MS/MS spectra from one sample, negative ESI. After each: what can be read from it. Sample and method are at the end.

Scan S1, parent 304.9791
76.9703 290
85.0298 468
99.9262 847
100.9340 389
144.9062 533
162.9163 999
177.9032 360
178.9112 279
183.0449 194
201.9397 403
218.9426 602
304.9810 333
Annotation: Reads as inorganic or metal-containing ion. Estimated probability 0.80. Elutes at 19.4 min. CE 77.

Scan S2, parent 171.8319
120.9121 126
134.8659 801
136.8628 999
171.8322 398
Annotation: Reads as inorganic or metal-containing ion. This scan alone may not settle the call. Estimated probability 0.78. Elutes at 19.4 min. CE 77.

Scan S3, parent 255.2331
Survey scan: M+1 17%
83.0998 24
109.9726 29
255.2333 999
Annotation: The ion is C16H31O2-. This scan alone may not settle the call. Elutes at 19.4 min. CE 77.

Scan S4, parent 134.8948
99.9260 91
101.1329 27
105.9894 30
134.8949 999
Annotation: Reads as inorganic or metal-containing ion. This scan alone may not settle the call. Estimated probability 0.78. The spectrum may be mixed. Elutes at 19.4 min. CE 77.

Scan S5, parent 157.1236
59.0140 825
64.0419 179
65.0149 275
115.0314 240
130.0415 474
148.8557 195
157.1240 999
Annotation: Ion C9H17O2-, likely [M-H]- of C9H18O2; structure open. The spectrum may be mixed. Elutes at 19.4 min. CE 77.

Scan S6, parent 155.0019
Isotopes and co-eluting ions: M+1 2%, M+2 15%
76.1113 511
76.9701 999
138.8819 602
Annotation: Tentative composition C3H7O5S-. Elutes at 19.4 min. CE 77.

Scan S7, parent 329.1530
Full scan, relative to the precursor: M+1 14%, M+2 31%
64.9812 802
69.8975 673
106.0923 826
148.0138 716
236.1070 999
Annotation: The ion is C17H26ClO4-. Another ion of the same compound would help confirm this. Much of the strong signal is not assigned to this ion. Elutes at 19.4 min. CE 77.

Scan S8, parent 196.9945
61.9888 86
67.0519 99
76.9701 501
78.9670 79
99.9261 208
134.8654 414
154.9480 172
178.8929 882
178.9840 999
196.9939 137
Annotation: Reads as inorganic or metal-containing ion. Estimated probability 0.80. The spectrum may be mixed. Elutes at 19.4 min. CE 77.

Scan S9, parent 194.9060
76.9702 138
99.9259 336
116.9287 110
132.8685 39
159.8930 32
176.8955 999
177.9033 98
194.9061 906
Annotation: Reads as inorganic or metal-containing ion. Estimated probability 0.80. Elutes at 19.4 min. CE 77.

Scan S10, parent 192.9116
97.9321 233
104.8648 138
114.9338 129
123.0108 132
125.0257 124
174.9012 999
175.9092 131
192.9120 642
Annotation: Reads as inorganic or metal-containing ion. This scan alone may not settle the call. Estimated probability 0.78. Elutes at 19.4 min. CE 77.

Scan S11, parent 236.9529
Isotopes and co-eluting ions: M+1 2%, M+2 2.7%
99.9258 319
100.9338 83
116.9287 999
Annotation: Reads as inorganic or metal-containing ion. This scan alone may not settle the call. Estimated probability 0.78. Elutes at 19.4 min. CE 77.

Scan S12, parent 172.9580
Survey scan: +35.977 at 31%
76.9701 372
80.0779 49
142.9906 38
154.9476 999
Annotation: Reads as inorganic or metal-containing ion. Estimated probability 0.65. Elutes at 19.4 min. CE 77.

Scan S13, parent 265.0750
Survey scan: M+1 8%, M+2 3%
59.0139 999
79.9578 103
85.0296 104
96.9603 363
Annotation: The ion is C10H17O6S-. This scan alone may not settle the call. Estimated probability 0.93. Elutes at 19.4 min. CE 77.
Assigned peaks: 59.0139: C2H3O2-; 85.0296: C4H5O2-; 96.9603: HO4S-

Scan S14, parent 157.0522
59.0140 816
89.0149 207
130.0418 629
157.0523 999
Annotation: Tentative composition C8H5N4-. Estimated probability 0.53. The spectrum may be mixed. Elutes at 19.4 min. CE 77.
Chance of each structure for C8H6N4 [M-H]-: 0.09 5,6-dimethylpyrazine-2,3-dicarbonitrile, Cc1nc(C#N)c(C#N)nc1C; 0.03 butane-1,2,3,4-tetracarbonitrile, N#CCC(C#N)C(C#N)CC#N; 0.88 something else
Assigned peaks: 130.0418: C7H4N3- (HCN lost); 157.0523: C8H5N4- precursor

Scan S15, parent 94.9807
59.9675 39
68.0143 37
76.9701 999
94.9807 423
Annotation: The ion is CH3O3S-. This scan alone may not settle the call. Estimated probability 0.90. Elutes at 19.4 min. CE 77.
Chance of each structure for CH4O3S [M-H]-: 0.23 Methanesulfonic acid, CS(=O)(=O)O; 0.03 C=S(=O)(O)O; 0.74 something else
Assigned peaks: 76.9701: CHO2S- (H2O lost); 94.9807: CH3O3S- precursor

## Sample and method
Organism or sample type: Escherichia coli
Acquired on: Thermo Orbitrap Exploris 240
Time: 4 h
Strain: clinical isolate
Material: bacterial cell pellet
Treatment: untreated growth control
Project: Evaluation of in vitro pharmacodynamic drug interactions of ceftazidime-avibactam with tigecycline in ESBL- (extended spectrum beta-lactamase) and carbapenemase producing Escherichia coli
